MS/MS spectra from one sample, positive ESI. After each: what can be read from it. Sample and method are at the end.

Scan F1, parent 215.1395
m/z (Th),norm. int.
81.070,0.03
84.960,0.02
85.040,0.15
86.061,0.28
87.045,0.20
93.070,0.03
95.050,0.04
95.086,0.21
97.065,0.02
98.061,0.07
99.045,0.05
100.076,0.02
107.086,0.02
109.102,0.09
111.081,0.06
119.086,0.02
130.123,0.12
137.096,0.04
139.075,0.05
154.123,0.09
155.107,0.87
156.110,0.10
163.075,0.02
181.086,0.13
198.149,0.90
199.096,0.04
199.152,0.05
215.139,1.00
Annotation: Ion formula probably C10H19N2O3+. RT = 117 s.
Assigned peaks: m/z 215.139 C10H19N2O3+ (precursor); m/z 155.107 C9H15O2+ (CH4N2O lost); m/z 154.123 C9H16NO+ (CH3NO2 lost); m/z 139.075 C8H11O2+ (C2H8N2O lost); m/z 137.096 C9H13O+ (CH6N2O2 lost); m/z 130.123 C7H16NO+ (C3H3NO2 lost); m/z 111.081 C7H11O+; m/z 109.102 C8H13+; m/z 99.045 C5H7O2+; m/z 98.061 C5H8NO+; m/z 95.086 C7H11+; m/z 87.045 C4H7O2+; m/z 86.061 C4H8NO+; m/z 85.040 C3H5N2O+

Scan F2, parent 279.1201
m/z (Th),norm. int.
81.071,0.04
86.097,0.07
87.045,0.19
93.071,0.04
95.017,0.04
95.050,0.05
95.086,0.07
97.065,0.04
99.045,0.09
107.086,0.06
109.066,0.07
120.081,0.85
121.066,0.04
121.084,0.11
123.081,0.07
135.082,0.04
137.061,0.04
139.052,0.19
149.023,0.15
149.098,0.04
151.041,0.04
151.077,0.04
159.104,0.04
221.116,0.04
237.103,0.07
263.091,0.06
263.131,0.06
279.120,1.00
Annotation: Small ions: 123.081 C8H11O+, 120.081 C8H10N+, 107.086 C8H11+, 99.045 C5H7O2+, 95.086 C7H11+, 95.050 C6H7O+, 87.045 C4H7O2+, 86.097 C5H12N+. Often a marker: 120.081 (phenylalanine immonium); isomers are possible. RT = 123 s

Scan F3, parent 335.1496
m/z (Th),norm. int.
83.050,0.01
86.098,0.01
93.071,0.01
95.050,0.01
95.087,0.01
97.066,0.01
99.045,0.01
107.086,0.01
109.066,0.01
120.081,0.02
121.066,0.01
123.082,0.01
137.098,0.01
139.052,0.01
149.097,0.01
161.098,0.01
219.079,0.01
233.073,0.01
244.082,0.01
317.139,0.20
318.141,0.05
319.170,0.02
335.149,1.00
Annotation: Mass differences fit H2O to 317.139. Small ions: 120.081 C8H10N+. RT = 124 s

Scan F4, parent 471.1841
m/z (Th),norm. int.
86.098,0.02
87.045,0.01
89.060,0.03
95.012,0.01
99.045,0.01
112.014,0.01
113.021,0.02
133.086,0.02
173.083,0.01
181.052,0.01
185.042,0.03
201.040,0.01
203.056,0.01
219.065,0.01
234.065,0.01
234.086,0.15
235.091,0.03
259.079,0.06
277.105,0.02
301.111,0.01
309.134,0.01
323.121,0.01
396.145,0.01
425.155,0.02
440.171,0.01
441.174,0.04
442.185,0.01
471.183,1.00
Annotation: Mass differences fit CH2O to 441.174. Small ions: 89.060 C4H9O2+. Often a marker: 89.060 (polyethylene glycol unit); isomers are possible. RT = 124 s

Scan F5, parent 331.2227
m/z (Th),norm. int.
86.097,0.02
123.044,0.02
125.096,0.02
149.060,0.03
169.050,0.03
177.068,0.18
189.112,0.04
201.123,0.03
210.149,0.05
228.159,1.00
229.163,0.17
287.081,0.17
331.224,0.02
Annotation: Formula candidates: C16H31N2O5+, score 0.16. RT = 118 s

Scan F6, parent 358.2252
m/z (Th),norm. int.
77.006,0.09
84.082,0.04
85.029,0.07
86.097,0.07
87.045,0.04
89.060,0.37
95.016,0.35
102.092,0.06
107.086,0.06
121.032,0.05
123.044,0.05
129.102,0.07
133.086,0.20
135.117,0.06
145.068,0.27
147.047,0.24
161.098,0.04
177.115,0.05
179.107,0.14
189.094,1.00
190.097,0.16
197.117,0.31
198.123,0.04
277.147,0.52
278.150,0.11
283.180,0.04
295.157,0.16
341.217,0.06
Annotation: Small ions: 135.117 C10H15+, 129.102 C6H13N2O+, 123.044 C7H7O2+, 107.086 C8H11+, 102.092 C5H12NO+, 89.060 C4H9O2+, 86.097 C5H12N+, 85.029 C4H5O2+. Often a marker: 89.060 (polyethylene glycol unit); isomers are possible. RT = 124 s

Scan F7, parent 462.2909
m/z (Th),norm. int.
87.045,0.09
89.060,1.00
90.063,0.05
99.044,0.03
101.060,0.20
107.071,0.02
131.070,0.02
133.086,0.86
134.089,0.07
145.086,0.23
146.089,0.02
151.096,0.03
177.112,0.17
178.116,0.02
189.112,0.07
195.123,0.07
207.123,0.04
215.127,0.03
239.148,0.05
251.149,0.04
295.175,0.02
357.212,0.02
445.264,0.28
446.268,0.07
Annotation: [M+NH4]+ of C19H40O11; a weak lead is OCCOCCOCCOCCOCCOCCOCCOCCOCCOCO or something close to it. RT = 123 s.
Possible structures for C19H40O11 [M+NH4]+ (probability): OCCOCCOCCOCCOCCOCCOCCOCCOCC(O)CO (in silico): 0.08; OCCOCCOCCOCCOCCOCCOCCOCCOCCOCO: 0.03; not listed: 0.89
Assigned peaks: m/z 445.264 C19H41O11+ (NH3 lost); m/z 239.148 C10H23O6+; m/z 207.123 C9H19O5+; m/z 195.123 C8H19O5+; m/z 189.112 C9H17O4+; m/z 177.112 C8H17O4+; m/z 145.086 C7H13O3+; m/z 101.060 C5H9O2+; m/z 89.060 C4H9O2+; m/z 87.045 C4H7O2+

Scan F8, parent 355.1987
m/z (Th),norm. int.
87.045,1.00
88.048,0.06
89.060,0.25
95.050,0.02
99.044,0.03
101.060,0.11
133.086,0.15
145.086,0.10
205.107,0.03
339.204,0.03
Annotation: Ion formula probably C16H27N4O5+. RT = 125 s.
Assigned peaks: m/z 145.086 C7H13O3+; m/z 101.060 C5H9O2+; m/z 89.060 C4H9O2+; m/z 87.045 C4H7O2+

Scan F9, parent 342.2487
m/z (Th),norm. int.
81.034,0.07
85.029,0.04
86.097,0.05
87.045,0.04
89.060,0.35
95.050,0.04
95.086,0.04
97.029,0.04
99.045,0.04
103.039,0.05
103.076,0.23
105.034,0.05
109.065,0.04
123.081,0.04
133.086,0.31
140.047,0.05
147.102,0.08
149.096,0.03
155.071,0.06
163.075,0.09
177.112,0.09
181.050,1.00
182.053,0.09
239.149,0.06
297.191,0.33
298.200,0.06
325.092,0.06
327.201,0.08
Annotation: Likely formula C15H32O7 ([M+NH4]+, ion C15H36NO7+). RT = 122 s.
Assigned peaks: m/z 297.191 C13H29O7+ (C2H7N lost); m/z 239.149 C10H23O6+; m/z 177.112 C8H17O4+; m/z 163.075 C10H11O2+; m/z 155.071 C8H11O3+; m/z 147.102 C7H15O3+; m/z 105.034 C7H5O+; m/z 103.076 C5H11O2+; m/z 103.039 C4H7O3+; m/z 95.086 C7H11+; m/z 89.060 C4H9O2+; m/z 87.045 C4H7O2+; m/z 81.034 C5H5O+

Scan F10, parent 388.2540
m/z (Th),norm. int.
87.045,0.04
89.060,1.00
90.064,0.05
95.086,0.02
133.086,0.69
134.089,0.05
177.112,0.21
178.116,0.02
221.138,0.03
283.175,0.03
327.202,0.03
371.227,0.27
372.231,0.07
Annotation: [M+NH4]+ of C16H34O9, probably Octaethylene glycol, OCCOCCOCCOCCOCCOCCOCCOCCO. RT = 123 s.
Possible structures for C16H34O9 [M+NH4]+ (probability): Octaethylene glycol, OCCOCCOCCOCCOCCOCCOCCOCCO: 0.90; not listed: 0.10
Assigned peaks: m/z 371.227 C16H35O9+ (NH3 lost); m/z 177.112 C8H17O4+ (*CCOCCOCCOCCO); m/z 89.060 C4H9O2+ (*CCOCCO)

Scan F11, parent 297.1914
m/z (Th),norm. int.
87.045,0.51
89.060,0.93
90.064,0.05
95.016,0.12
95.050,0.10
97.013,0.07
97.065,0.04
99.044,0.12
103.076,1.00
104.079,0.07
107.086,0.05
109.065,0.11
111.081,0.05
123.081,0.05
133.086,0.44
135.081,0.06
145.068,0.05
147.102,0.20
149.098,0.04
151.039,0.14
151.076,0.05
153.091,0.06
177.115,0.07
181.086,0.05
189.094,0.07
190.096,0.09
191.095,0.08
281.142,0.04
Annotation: Tentatively hexaethylene glycol monomethyl ether, COCCOCCOCCOCCOCCOCCO (C13H28O7, [M+H]+). RT = 122 s.
Possible structures for C13H28O7 [M+H]+ (probability): hexaethylene glycol monomethyl ether, COCCOCCOCCOCCOCCOCCO: 0.59; not listed: 0.41
Assigned peaks: m/z 181.086 C10H13O3+; m/z 153.091 C9H13O2+; m/z 151.076 C9H11O2+; m/z 147.102 C7H15O3+; m/z 135.081 C9H11O+; m/z 123.081 C8H11O+; m/z 111.081 C7H11O+; m/z 109.065 C7H9O+; m/z 107.086 C8H11+; m/z 103.076 C5H11O2+; m/z 99.044 C5H7O2+; m/z 97.065 C6H9O+; m/z 97.013 CH5O5+; m/z 95.050 C6H7O+; m/z 89.060 C4H9O2+; m/z 87.045 C4H7O2+

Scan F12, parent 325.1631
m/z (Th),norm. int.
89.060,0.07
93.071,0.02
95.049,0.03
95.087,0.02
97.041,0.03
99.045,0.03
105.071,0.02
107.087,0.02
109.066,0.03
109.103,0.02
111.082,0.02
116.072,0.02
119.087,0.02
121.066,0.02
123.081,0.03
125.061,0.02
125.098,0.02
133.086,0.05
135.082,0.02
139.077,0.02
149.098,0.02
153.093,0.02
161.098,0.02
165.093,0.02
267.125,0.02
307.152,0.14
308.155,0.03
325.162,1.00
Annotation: Ion formula probably C15H26NaO6+. RT = 119 s

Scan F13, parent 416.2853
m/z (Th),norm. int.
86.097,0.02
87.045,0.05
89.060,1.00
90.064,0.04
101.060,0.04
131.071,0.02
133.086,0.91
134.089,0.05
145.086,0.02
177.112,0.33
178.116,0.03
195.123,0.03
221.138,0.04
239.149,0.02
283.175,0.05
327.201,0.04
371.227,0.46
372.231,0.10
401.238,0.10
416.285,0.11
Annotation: Likely formula C18H38O9 ([M+NH4]+, ion C18H42NO9+). Likely class: Organooxygen compounds. RT = 121 s.
Possible structures for C18H38O9 [M+NH4]+ (probability): 3,6,9,12,15,18,21,24-octaoxahexacosan-1-ol, CCOCCOCCOCCOCCOCCOCCOCCOCCO: 0.41; not listed: 0.59
Assigned peaks: m/z 416.285 C18H42NO9+ (precursor); m/z 371.227 C16H35O9+ (C2H7N lost); m/z 327.201 C14H31O8+ (C4H11NO lost); m/z 283.175 C12H27O7+; m/z 221.138 C10H21O5+; m/z 177.112 C8H17O4+; m/z 89.060 C4H9O2+; m/z 87.045 C4H7O2+

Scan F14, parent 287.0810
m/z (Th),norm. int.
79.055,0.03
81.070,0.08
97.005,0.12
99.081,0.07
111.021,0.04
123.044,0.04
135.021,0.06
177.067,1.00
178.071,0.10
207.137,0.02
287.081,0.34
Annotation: [M+H]+ of C9H20O6P2; a weak lead is CCC1(COP(C)(=O)OC)COP(C)(=O)OC1 or something close to it. RT = 117 s.
Possible structures for C9H20O6P2 [M+H]+ (probability): CCC1(COP(C)(=O)OC)COP(C)(=O)OC1: 0.38; COP1(=O)OC(C)(P(=O)(OC)OC)CC1(C)C: 0.06; not listed: 0.56
Assigned peaks: m/z 287.081 C9H21O6P2+ (precursor); m/z 177.067 C7H14O3P+; m/z 135.021 C4H8O3P+; m/z 123.044 C7H7O2+; m/z 111.021 C2H8O3P+; m/z 99.081 C6H11O+; m/z 97.005 CH6O3P+; m/z 81.070 C6H9+

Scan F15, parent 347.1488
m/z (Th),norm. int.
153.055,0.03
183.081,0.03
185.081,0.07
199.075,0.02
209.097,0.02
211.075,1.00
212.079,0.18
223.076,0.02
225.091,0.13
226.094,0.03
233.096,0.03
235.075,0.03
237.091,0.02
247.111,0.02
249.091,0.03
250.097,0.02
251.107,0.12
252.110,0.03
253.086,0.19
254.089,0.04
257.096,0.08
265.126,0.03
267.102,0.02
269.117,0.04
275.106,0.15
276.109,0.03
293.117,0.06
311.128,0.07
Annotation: [M+H]+ of C19H22O6; a weak lead is Oc1ccc2cc1-c1cc(ccc1O)CC(O)C(O)CC(O)C(O)C2 or something close to it. RT = 117 s.
Possible structures for C19H22O6 [M+H]+ (probability): Oc1ccc2cc1-c1cc(ccc1O)CC(O)C(O)CC(O)C(O)C2: 0.35; Oc1ccc2cc1-c1cc(ccc1O)CC(O)C(O)C(O)CC(O)C2: 0.11; not listed: 0.54
Assigned peaks: m/z 311.128 C19H19O4+ (2 H2O lost); m/z 293.117 C19H17O3+ (3 H2O lost); m/z 275.106 C19H15O2+ (H8O4 lost); m/z 269.117 C17H17O3+ (C2H6O3 lost); m/z 257.096 C19H13O+ (H10O5 lost); m/z 253.086 C16H13O3+ (C3H10O3 lost); m/z 251.107 C17H15O2+ (C2H8O4 lost); m/z 225.091 C15H13O2+; m/z 211.075 C14H11O2+; m/z 185.081 C9H13O4+

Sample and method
Listed for the study as a whole: Homo sapiens, environmental samples
Instrument: Orbitrap (Q-Exactive)
Study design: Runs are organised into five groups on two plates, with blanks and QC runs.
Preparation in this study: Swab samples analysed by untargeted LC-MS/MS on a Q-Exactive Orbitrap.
Material: swab
